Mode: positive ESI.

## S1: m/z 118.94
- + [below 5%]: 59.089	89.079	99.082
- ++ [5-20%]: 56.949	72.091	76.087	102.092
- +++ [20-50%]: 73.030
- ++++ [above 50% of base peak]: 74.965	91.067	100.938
Likely inorganic or metal-containing ion. This scan alone may not settle the call. Observed at 395 s.

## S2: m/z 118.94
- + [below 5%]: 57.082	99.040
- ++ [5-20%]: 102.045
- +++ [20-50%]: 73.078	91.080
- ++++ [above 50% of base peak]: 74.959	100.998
Likely inorganic or metal-containing ion. This scan alone may not settle the call. Observed at 396 s.

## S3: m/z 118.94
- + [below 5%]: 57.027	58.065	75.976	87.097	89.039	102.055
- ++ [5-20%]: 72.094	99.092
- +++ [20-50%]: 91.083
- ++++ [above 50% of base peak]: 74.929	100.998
Likely inorganic or metal-containing ion. This scan alone may not settle the call. Observed at 397 s.

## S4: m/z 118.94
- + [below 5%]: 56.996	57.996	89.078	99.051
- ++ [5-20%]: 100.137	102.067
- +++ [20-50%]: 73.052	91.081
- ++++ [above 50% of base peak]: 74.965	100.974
Likely inorganic or metal-containing ion. This scan alone may not settle the call. Observed at 398 s.

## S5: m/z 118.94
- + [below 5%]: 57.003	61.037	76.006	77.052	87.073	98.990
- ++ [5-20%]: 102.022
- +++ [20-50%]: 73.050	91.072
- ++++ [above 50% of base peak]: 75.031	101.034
Likely inorganic or metal-containing ion. This scan alone may not settle the call. Observed at 399 s.

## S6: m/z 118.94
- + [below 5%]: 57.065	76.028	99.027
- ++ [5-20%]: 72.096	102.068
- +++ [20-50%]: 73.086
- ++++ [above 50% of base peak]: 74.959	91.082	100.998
Likely inorganic or metal-containing ion. This scan alone may not settle the call. Observed at 400 s.

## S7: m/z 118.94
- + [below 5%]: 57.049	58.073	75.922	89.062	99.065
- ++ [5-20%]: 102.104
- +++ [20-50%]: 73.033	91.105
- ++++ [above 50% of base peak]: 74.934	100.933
Likely inorganic or metal-containing ion. This scan alone may not settle the call. Observed at 402 s.

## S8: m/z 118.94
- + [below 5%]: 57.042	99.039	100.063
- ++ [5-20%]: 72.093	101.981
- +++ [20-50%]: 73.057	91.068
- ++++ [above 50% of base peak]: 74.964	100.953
Likely inorganic or metal-containing ion. This scan alone may not settle the call. Observed at 403 s.

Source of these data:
Mass spectrometer: LTQ Orbitrap Velos (Thermo Scientific)
Run type: pooled QC
Dataset: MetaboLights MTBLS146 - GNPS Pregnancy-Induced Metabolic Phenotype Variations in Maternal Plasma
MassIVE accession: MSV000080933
